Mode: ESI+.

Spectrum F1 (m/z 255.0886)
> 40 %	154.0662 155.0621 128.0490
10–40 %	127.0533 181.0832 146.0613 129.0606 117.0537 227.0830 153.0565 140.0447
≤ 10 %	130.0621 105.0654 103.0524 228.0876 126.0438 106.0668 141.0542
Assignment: Likely calcium adduct ion: CaC9H17N3O3+. Confidence 0.50. Retention time: 855 s.

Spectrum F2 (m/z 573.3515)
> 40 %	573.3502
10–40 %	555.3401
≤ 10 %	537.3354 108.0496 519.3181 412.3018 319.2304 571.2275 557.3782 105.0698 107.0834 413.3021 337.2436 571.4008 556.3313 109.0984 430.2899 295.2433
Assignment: Tentative composition C30H50N2NaO7+. Confidence 0.60. Retention time: 856 s.
Annotated peaks: m/z 105.0698 C8H9+ | m/z 295.2433 C22H31+ | m/z 412.3018 C21H43NNaO5+ | m/z 555.3401 C30H48N2NaO6+ (H2O lost) | m/z 573.3502 C30H50N2NaO7+ precursor

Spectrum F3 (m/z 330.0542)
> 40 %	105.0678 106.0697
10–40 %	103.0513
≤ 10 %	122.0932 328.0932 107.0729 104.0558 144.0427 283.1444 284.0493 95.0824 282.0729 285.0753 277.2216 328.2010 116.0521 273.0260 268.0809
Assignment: Tentative composition C15H12N3O4S+. A better scan would help confirm this. Retention time: 794 s.

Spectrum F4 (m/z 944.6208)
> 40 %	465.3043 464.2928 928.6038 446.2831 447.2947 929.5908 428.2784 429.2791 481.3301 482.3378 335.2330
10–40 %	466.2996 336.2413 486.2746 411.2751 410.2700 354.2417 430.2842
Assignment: C52H86N3O12+; most likely C26H41NO6 as [2M+NH4]+. No structure assigned. Another ion of the same compound would help confirm this. Confidence 0.86. Retention time: 784 s.
Annotated peaks: m/z 335.2330 C19H31N2O3+ | m/z 336.2413 C19H32N2O3+• | m/z 410.2700 C26H36NO3+ | m/z 411.2751 C23H39O6+ | m/z 447.2947 C23H43O8+ | m/z 465.3043 C23H45O9+ | m/z 466.2996 C22H44NO9+ | m/z 482.3378 C29H44N3O3+ | m/z 486.2746 C30H36N3O3+ | m/z 928.6038 C52H84N2O12+•

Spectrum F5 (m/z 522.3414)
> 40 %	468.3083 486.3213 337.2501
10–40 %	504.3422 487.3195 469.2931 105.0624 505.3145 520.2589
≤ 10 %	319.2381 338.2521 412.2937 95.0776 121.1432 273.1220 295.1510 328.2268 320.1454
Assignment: Precursor loses NH3 to 505.3145, 2 H2O to 486.3213, 3 H2O to 468.3083. Retention time: 822 s.

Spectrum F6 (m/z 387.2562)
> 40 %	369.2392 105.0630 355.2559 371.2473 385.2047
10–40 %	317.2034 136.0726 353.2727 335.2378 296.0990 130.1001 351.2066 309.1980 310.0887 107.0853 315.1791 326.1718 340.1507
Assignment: Small ions: 107.0853 C8H11+. Retention time: 812 s.

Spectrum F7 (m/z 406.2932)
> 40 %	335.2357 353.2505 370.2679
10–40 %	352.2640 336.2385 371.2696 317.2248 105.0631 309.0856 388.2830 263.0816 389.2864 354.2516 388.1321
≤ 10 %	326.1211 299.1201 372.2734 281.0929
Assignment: Tentative composition C24H40NO4+. Confidence 0.59. Retention time: 787 s.
Structure candidates for C24H39NO4 [M+H]+, most likely first: CC(CCC(N)=O)C1CCC2C3C(=O)CC4CC(O)CCC4(C)C3CC(O)C12C (in silico) (18%) | not listed (82%)
Annotated peaks: m/z 317.2248 C24H29+ (H11NO4 lost) | m/z 335.2357 C24H31O+ (H9NO3 lost) | m/z 352.2640 C24H34NO+ (3 H2O lost) | m/z 353.2505 C24H33O2+ (2 H2O + NH3 lost) | m/z 388.2830 C24H38NO3+ (H2O lost)

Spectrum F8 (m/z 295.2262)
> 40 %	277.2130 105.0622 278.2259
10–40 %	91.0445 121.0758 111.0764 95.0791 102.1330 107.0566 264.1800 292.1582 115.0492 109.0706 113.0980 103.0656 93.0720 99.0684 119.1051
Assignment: Tentative composition C18H31O3+. A better scan would help confirm this. Some main peaks are unassigned, so the spectrum may be mixed. Retention time: 843 s.

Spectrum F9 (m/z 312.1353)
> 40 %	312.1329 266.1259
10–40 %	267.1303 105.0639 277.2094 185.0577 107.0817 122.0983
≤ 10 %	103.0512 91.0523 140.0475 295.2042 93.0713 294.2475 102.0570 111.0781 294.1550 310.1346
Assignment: Tentative composition C17H18N3O3+. Retention time: 842 s.

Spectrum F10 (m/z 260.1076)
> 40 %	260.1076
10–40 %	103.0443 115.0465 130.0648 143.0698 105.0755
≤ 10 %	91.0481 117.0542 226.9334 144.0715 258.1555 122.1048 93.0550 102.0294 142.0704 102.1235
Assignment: Small ions: 117.0542 C5H9O3+, 93.0550 C3H9O3+. Retention time: 825 s.

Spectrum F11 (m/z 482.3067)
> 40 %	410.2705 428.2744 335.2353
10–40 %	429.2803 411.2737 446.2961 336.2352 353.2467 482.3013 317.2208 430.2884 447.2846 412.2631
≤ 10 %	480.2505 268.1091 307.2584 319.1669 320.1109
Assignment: Precursor loses 3 H2O to 428.2744. Tentative formulas, best first: C23H49NO5PS+ (77% of fragment height). Retention time: 812 s.

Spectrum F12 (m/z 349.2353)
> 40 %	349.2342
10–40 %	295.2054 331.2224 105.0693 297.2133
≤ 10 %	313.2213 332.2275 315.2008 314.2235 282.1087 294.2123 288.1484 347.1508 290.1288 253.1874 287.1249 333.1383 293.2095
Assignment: Precursor loses 3 H2O to 295.2054. Tentative formulas, best first: C19H34NaO4+ (34% of fragment height). Retention time: 808 s.

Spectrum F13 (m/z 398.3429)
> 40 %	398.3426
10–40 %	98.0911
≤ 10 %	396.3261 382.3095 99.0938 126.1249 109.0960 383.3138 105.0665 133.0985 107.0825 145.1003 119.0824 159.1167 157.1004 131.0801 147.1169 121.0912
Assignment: The ion is C27H44NO+. Retention time: 777 s.

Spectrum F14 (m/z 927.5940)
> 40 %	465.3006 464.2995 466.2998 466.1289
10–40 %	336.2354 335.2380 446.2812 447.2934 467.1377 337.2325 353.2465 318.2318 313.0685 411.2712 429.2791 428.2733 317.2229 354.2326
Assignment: C52H83N2O12+; most likely C26H41NO6 as [2M+H]+. No structure assigned. Another ion of the same compound would help confirm this. Confidence 0.76. Retention time: 784 s.
Annotated peaks: m/z 313.0685 C12H13N2O8+ | m/z 317.2229 C19H29N2O2+ | m/z 318.2318 C19H30N2O2+• | m/z 335.2380 C24H31O+ | m/z 337.2325 C15H33N2O6+ | m/z 464.2995 C26H42NO6+ | m/z 465.3006 C30H41O4+ | m/z 466.1289 C28H20NO6+ | m/z 466.2998 C22H44NO9+

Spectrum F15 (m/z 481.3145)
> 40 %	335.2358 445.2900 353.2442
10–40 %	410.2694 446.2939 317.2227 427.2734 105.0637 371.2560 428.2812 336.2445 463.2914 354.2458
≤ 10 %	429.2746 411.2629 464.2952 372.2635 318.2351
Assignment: Tentative composition C27H45O7+. Another ion of the same compound would help confirm this. Retention time: 840 s.

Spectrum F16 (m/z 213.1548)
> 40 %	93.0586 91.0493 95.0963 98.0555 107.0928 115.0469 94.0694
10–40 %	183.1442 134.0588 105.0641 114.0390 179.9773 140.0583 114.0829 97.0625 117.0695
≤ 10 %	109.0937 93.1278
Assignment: Precursor loses CH2O to 183.1442. Retention time: 844 s.

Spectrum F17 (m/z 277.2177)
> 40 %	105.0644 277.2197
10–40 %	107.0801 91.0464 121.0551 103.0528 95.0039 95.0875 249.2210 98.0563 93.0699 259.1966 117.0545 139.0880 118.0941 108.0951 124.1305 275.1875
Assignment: Small ions: 93.0699 C7H9+. Retention time: 848 s.

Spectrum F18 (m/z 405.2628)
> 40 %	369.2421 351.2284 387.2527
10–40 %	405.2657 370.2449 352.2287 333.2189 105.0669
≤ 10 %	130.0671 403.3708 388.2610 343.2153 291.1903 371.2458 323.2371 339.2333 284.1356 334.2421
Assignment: C24H37O5+; most likely C24H36O5 as [M+H]+. No structure assigned. Confidence 0.85. Retention time: 810 s.
Annotated peaks: m/z 323.2371 C23H31O+ (CH6O4 lost) | m/z 339.2333 C23H31O2+ (CH6O3 lost) | m/z 369.2421 C24H33O3+ (2 H2O lost) | m/z 387.2527 C24H35O4+ (H2O lost) | m/z 405.2657 C24H37O5+ precursor

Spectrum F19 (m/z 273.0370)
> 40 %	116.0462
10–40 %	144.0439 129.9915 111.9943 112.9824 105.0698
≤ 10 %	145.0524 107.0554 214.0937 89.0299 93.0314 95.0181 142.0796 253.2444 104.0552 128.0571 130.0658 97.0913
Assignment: Small ions: 105.0698 C8H9+. Retention time: 832 s.

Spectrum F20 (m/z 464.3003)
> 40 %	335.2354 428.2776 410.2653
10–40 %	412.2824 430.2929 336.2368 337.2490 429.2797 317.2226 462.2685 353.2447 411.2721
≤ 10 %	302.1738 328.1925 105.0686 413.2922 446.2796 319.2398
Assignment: C26H42NO6+; most likely C26H41NO6 as [M+H]+. No structure assigned. Class: Steroids and steroid derivatives. Confidence 0.89. Retention time: 849 s.
Structure candidates for C26H41NO6 [M+H]+, most likely first: 7-oxo-glycodeoxycholate, CC(CCC(=O)NCC(=O)O)C1CCC2C3C(=O)CC4CC(O)CCC4(C)C3CC(O)C12C (13%) | not listed (87%)
Annotated peaks: m/z 302.1738 C18H24NO3+ | m/z 335.2354 C24H31O+ | m/z 410.2653 C23H38O6+• | m/z 411.2721 C23H39O6+ (C3H3N lost) | m/z 428.2776 C26H38NO4+ (2 H2O lost)

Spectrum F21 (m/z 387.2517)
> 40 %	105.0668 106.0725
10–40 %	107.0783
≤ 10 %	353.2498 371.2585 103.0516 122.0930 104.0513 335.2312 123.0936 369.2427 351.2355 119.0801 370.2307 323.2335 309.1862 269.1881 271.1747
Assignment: Tentative composition C24H35O4+. A better scan would help confirm this. Some main peaks are unassigned, so the spectrum may be mixed. Retention time: 840 s.

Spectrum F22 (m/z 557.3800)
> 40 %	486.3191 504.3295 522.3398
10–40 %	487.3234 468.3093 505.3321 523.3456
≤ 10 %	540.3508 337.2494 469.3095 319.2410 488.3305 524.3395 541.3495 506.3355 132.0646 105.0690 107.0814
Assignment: C29H53N2O8+; most likely C29H49NO8 as [M+NH4]+. No structure assigned. Confidence 0.88. Retention time: 823 s.
Structure candidates for C29H49NO8 [M+NH4]+, most likely first: CC(CCC(=O)NCC(=O)OCC(O)CO)C1CCC2C3C(O)CC4CC(O)CCC4(C)C3CC(O)C12C (in silico) (21%) | not listed (79%)
Annotated peaks: m/z 337.2494 C19H33N2O3+ | m/z 469.3095 C28H41N2O4+ (CH12O4 lost) | m/z 504.3295 C29H46NO6+ (2 H2O + NH3 lost) | m/z 522.3398 C29H48NO7+ (H2O + NH3 lost) | m/z 540.3508 C29H50NO8+ (NH3 lost)

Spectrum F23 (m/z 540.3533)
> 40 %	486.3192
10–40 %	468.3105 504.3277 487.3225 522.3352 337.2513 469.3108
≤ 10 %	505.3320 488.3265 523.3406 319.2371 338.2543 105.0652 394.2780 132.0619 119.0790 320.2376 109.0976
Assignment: C29H50NO8+; most likely C29H49NO8 as [M+H]+. No structure assigned. Class: Steroids and steroid derivatives. Confidence 0.86. Retention time: 822 s.
Structure candidates for C29H49NO8 [M+H]+, most likely first: CC(CCC(=O)NCC(=O)OCC(O)CO)C1CCC2C3C(O)CC4CC(O)CCC4(C)C3CC(O)C12C (in silico) (21%) | not listed (79%)
Annotated peaks: m/z 468.3105 C29H42NO4+ (H8O4 lost)

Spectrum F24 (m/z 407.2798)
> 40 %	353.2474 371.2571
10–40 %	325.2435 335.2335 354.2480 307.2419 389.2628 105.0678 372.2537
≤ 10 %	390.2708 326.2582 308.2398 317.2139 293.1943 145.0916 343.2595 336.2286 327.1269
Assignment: C24H39O5+; most likely C24H38O5 as [M+H]+. No structure assigned. Class: Steroids and steroid derivatives. A better scan would help confirm this. Confidence 0.84. Retention time: 775 s.
Structure candidates for C24H38O5 [M+H]+, most likely first: 3-alpha-7-beta-12-keto, CC(CCC(=O)O)C1CCC2C3C(O)CC4CC(O)CCC4(C)C3CC(=O)C12C (6%) | 3alpha,9alpha-Dihydroxy-11-oxo-5beta-cholan-24-oic Acid, CC(CCC(=O)O)C1CCC2C3CCC4CC(O)CCC4(C)C3(O)C(=O)CC12C (4%) | 7-Ketodeoxycholic acid, CC(CCC(=O)O)C1CCC2C3C(=O)CC4CC(O)CCC4(C)C3CC(O)C12C (3%) | not listed (87%)
Annotated peaks: m/z 307.2419 C23H31+ | m/z 353.2474 C24H33O2+ (3 H2O lost) | m/z 371.2571 C24H35O3+ (2 H2O lost)

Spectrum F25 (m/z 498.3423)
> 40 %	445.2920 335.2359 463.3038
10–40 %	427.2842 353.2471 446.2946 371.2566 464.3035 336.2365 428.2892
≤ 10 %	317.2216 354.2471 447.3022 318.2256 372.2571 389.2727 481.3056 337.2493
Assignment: C27H48NO7+; most likely C27H44O7 as [M+NH4]+. No structure assigned. Class: Steroids and steroid derivatives. Confidence 0.91. Retention time: 838 s.
Structure candidates for C27H44O7 [M+NH4]+, most likely first: CC(CCC(=O)OCC(O)CO)C1CCC2C3C(=O)CC4CC(O)CCC4(C)C3CC(O)C12C (in silico) (20%) | not listed (80%)
Annotated peaks: m/z 335.2359 C24H31O+ | m/z 353.2471 C24H33O2+ | m/z 354.2471 C16H36NO7+ | m/z 371.2566 C24H35O3+ | m/z 427.2842 C27H39O4+ (H9NO3 lost) | m/z 463.3038 C27H43O6+ (H2O + NH3 lost) | m/z 464.3035 C26H42NO6+ (CH6O lost)

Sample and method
Species: Niallia circulans
Instrument: micrOTOF-Q II
Preparation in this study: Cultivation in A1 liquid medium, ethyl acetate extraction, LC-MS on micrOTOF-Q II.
Extract: ethyl acetate
Material: culture extract
Medium: A1 liquid medium
Title: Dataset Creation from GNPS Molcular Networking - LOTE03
